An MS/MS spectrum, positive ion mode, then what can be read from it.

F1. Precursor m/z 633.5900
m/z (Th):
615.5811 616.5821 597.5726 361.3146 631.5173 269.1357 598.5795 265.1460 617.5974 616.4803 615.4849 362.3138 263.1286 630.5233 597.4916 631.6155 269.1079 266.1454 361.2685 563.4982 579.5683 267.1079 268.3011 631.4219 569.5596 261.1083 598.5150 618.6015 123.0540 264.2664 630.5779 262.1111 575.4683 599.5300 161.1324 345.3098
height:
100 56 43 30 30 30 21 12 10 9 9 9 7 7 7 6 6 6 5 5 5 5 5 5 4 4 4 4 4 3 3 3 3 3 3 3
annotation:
[C40H75N2O2+ loss of H2O] - - [C23H41N2O+] - - - - - - - - - - - - - - - - [C38H75O3+ loss of C2H2N2] - - - - - - - - - - - - - - -
Assignment: Best ion formula, uncertain: C40H77N2O3+. This ion alone may not settle the call. It comes off at 10.7 min.

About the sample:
Source given for the study: animalia
Mass spectrometer: maXis
Preparation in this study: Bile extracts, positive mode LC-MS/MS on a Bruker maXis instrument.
Material: bile
Method: positive mode LC-MS/MS, maXis
Project: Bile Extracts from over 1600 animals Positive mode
Tags: Bile Acids, Animals, Bile Salts
Accession: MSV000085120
